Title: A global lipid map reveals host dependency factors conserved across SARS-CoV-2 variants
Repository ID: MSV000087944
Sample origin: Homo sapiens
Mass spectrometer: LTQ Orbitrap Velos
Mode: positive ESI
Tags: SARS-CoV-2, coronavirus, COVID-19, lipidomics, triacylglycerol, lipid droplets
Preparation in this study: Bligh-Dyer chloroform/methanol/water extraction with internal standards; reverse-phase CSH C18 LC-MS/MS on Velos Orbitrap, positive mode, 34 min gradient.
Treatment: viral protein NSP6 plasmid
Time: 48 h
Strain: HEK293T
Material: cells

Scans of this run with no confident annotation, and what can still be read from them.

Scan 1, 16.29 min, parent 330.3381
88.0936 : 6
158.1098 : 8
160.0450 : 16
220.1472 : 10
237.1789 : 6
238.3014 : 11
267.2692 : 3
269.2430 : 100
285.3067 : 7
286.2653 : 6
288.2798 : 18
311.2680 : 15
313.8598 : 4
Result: Ion formula probably C20H44NO2+. Much of the strong signal is not assigned to this ion.

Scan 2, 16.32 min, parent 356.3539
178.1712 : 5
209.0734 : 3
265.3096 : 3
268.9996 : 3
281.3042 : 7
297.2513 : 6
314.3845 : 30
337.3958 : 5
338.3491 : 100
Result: Ion formula probably C22H46NO2+. A better scan would help confirm this. Much of the strong signal is not assigned to this ion.

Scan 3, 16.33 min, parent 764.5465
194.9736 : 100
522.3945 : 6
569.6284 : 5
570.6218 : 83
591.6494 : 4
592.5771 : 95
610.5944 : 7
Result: Ion formula probably C40H79NO10P+. A better scan would help confirm this.

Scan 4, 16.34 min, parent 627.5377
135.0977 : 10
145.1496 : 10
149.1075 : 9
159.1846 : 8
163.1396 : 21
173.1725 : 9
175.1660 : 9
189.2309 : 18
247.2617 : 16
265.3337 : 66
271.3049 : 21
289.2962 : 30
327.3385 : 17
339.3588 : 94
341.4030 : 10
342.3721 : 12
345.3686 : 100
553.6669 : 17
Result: The ion is C41H71O4+. A better scan would help confirm this. Much of the strong signal is not assigned to this ion.

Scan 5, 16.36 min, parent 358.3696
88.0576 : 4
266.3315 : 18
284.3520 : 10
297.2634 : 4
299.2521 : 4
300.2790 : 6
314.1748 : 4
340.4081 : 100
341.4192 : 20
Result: Ion formula probably C22H48NO2+. Much of the strong signal is not assigned to this ion.

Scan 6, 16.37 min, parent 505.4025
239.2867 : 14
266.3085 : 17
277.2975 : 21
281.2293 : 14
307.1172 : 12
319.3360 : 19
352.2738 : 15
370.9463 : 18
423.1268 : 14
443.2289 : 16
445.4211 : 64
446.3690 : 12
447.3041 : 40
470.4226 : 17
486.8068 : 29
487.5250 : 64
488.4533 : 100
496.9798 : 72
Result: Ion formula probably C30H53N2O4+. A better scan would help confirm this. Much of the strong signal is not assigned to this ion.

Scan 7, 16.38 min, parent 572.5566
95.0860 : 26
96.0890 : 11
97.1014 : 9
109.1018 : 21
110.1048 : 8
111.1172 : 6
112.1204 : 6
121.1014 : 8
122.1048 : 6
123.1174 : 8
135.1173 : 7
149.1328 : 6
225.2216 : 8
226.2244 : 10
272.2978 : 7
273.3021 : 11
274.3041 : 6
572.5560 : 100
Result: Low-mass fragments fit 149.1328 C11H17+, 135.1173 C10H15+, 123.1174 C9H15+, 121.1014 C9H13+, 111.1172 C8H15+, 109.1018 C8H13+, 97.1014 C7H13+, 95.0860 C7H11+.

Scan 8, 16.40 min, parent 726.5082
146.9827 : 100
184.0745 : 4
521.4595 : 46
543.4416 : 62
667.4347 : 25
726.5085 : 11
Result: Ion C38H74NNaO8P+, likely [M+Na]+ of C38H74NO8P; structure open. Likely class: Glycerophospholipids.
Annotated peaks: 146.9827 = C2H5NaO4P+; 521.4595 = C33H61O4+; 543.4416 = C33H60NaO4+; 667.4347 = C35H65NaO8P+; 726.5085 = C38H74NNaO8P+ precursor

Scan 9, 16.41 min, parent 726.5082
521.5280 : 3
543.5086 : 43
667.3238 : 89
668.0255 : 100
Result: Ion formula probably C38H74NNaO8P+. A better scan would help confirm this. Much of the strong signal is not assigned to this ion.

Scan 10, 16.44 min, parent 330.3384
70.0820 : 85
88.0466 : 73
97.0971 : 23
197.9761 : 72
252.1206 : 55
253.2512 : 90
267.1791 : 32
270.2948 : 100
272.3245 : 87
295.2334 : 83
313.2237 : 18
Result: Ion formula probably C20H44NO2+. Much of the strong signal is not assigned to this ion.

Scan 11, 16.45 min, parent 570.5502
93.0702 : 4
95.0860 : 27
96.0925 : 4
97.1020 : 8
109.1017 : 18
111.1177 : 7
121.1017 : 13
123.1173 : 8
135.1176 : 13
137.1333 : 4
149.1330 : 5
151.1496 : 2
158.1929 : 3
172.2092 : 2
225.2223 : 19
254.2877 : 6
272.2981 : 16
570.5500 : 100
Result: Ion formula probably C35H72NO4+. A better scan would help confirm this.
Annotated peaks: 93.0702 = C7H9+; 95.0860 = C7H11+; 97.1020 = C7H13+; 109.1017 = C8H13+; 111.1177 = C8H15+; 121.1017 = C9H13+; 123.1173 = C9H15+; 135.1176 = C10H15+; 137.1333 = C10H17+; 149.1330 = C11H17+; 151.1496 = C11H19+; 225.2223 = C15H29O+; 570.5500 = C35H72NO4+ precursor

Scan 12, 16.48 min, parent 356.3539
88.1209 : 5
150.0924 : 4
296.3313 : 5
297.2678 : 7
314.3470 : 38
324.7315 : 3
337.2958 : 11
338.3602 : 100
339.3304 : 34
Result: The ion is C22H46NO2+. Much of the strong signal is not assigned to this ion.

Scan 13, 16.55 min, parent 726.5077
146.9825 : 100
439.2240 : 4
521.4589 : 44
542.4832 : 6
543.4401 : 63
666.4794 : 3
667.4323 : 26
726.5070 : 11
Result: Ion C38H74NNaO8P+, likely [M+Na]+ of C38H74NO8P; structure open. Likely class: Glycerophospholipids.
Annotated peaks: 146.9825 = C2H5NaO4P+; 543.4401 = C33H60NaO4+; 667.4323 = C35H65NaO8P+; 726.5070 = C38H74NNaO8P+ precursor

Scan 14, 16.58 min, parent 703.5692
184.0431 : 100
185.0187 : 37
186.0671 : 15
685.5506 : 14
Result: Ion formula probably C47H75O4+. A better scan would help confirm this. Much of the strong signal is not assigned to this ion.

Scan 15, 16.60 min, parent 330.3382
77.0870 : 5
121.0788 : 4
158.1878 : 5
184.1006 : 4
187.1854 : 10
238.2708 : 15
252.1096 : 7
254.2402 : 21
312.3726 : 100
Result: Ion formula probably C20H44NO2+. Much of the strong signal is not assigned to this ion.

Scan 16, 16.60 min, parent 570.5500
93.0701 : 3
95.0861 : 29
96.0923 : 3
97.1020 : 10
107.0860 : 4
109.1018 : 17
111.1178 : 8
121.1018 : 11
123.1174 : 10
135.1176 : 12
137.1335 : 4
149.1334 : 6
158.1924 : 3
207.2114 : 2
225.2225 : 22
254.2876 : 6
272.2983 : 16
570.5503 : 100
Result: Ion formula probably C35H72NO4+. A better scan would help confirm this.
Annotated peaks: 93.0701 = C7H9+; 95.0861 = C7H11+; 97.1020 = C7H13+; 107.0860 = C8H11+; 109.1018 = C8H13+; 111.1178 = C8H15+; 121.1018 = C9H13+; 123.1174 = C9H15+; 135.1176 = C10H15+; 137.1335 = C10H17+; 149.1334 = C11H17+; 207.2114 = C15H27+; 225.2225 = C15H29O+; 570.5503 = C35H72NO4+ precursor

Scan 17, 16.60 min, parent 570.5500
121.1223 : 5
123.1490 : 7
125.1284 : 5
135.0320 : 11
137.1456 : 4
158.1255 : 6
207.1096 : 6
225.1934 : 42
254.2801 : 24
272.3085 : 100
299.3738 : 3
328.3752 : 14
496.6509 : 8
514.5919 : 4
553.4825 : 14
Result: Ion formula probably C35H72NO4+. A better scan would help confirm this. Much of the strong signal is not assigned to this ion.

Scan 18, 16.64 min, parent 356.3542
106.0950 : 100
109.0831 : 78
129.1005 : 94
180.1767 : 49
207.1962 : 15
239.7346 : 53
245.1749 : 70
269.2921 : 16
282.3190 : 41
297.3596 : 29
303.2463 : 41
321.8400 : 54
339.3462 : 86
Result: The ion is C22H46NO2+. Much of the strong signal is not assigned to this ion.

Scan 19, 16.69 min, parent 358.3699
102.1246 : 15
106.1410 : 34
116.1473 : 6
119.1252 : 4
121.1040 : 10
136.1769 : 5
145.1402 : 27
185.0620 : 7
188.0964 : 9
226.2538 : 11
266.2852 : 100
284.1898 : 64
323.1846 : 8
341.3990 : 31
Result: Ion formula probably C22H48NO2+.

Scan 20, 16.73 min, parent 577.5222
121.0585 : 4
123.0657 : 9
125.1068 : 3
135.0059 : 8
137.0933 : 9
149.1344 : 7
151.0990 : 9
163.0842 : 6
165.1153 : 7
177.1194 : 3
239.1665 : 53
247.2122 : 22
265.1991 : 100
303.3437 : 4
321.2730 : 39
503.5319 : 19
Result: Ion formula probably C37H69O4+. Much of the strong signal is not assigned to this ion.

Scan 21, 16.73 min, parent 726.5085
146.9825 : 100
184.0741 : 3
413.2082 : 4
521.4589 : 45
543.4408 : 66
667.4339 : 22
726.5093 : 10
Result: Ion C38H74NNaO8P+, likely [M+Na]+ of C38H74NO8P; structure open.
Annotated peaks: 146.9825 = C2H5NaO4P+; 543.4408 = C33H60NaO4+; 667.4339 = C35H65NaO8P+; 726.5093 = C38H74NNaO8P+ precursor

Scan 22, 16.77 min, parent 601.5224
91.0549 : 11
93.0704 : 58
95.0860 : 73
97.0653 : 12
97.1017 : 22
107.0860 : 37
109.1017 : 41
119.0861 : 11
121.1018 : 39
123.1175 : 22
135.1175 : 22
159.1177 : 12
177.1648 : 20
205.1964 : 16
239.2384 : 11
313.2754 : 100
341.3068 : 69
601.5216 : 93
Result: Ion formula probably C39H69O4+.
Annotated peaks: 91.0549 = C7H7+; 93.0704 = C7H9+; 95.0860 = C7H11+; 97.0653 = C6H9O+; 97.1017 = C7H13+; 107.0860 = C8H11+; 109.1017 = C8H13+; 119.0861 = C9H11+; 121.1018 = C9H13+; 123.1175 = C9H15+; 135.1175 = C10H15+; 159.1177 = C12H15+; 177.1648 = C13H21+; 205.1964 = C15H25+; 239.2384 = C16H31O+; 313.2754 = C19H37O3+; 341.3068 = C21H41O3+; 601.5216 = C39H69O4+ precursor

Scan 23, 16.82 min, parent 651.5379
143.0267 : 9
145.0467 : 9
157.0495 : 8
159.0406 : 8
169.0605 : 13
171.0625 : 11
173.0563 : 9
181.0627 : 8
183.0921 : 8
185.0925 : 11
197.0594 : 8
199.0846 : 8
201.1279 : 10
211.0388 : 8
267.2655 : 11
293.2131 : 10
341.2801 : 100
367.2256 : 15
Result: Ion formula probably C43H71O4+. A better scan would help confirm this. Much of the strong signal is not assigned to this ion.

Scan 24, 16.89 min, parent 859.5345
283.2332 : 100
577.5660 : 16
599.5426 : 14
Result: Ion formula probably C43H81NaO13P+. A better scan would help confirm this. Much of the strong signal is not assigned to this ion.

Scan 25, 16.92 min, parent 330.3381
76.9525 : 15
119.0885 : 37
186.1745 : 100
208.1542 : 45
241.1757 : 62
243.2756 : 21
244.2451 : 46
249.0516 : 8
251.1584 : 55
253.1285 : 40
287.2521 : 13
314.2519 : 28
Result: Ion formula probably C20H44NO2+. Much of the strong signal is not assigned to this ion.
